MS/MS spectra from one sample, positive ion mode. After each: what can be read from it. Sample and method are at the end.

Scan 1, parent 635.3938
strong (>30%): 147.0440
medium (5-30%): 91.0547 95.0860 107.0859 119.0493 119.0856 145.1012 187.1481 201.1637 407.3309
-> Tentatively 3-O-Coumaroylarjunolic acid, CC1(C)CCC2(C(=O)O)CCC3(C)C(=CCC4C5(C)CC(O)C(OC(=O)C=Cc6ccc(O)cc6)C(C)(CO)C5CCC43C)C2C1 or a related isomer (C39H54O7, [M+H]+). Likely class: Prenol lipids. CE 27.5.
Fragment ions: 91.0547 C7H7+ | 95.0860 C7H11+ | 107.0859 C8H11+ | 119.0493 C8H7O+ | 119.0856 C9H11+ | 145.1012 C11H13+ | 147.0440 C9H7O2+ | 187.1481 C14H19+ | 201.1637 C15H21+ | 407.3309 C29H43O+
Chance of each structure for C39H54O7 [M+H]+: 3-O-trans-p-coumaroyltormentic acid, CC1CCC2(C(=O)O)CCC3(C)C(=CCC4C5(C)CC(O)C(OC(=O)C=Cc6ccc(O)cc6)C(C)(C)C5CCC43C)C2C1(C)O (17%) | 3-O-Coumaroylarjunolic acid, CC1(C)CCC2(C(=O)O)CCC3(C)C(=CCC4C5(C)CC(O)C(OC(=O)C=Cc6ccc(O)cc6)C(C)(CO)C5CCC43C)C2C1 (4%) | CC1(C)CCC2(C(=O)O)CCC3(C)C(=CCC4C5(C)CC(O)C(O)C(C)(COC(=O)C=Cc6ccc(O)cc6)C5CCC43C)C2C1 (4%) | 3-O-Coumaroylasiatic acid, CC1CCC2(C(=O)O)CCC3(C)C(=CCC4C5(C)CC(O)C(OC(=O)C=Cc6ccc(O)cc6)C(C)(CO)C5CCC43C)C2C1C (3%) | none of these (72%)

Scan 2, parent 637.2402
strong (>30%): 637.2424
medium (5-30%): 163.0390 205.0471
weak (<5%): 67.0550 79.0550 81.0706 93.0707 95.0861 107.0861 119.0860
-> Small ions: 119.0860 C9H11+, 107.0861 C8H11+, 95.0861 C7H11+. CE 27.5.

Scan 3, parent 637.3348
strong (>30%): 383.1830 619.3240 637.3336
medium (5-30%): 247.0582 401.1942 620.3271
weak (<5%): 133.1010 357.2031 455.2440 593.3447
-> Formula candidates: C35H50NaO9+, score 0.77. The first would be C35H50O9 as [M+Na]+. If C35H50NaO9+: fragment formulas: 619.3240 C35H48NaO8+, 593.3447 C34H50NaO7+, 455.2440 C27H35O6+, 401.1942 C21H30NaO6+, 383.1830 C21H28NaO5+, 357.2031 C20H30NaO4+, 247.0582 C11H12NaO5+, 133.1010 C10H13+. Mass differences fit H2O to 619.3240. CE 27.5.

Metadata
Study organism: Callistemon rigidus
Mass spectrometer: Q Exactive
Title: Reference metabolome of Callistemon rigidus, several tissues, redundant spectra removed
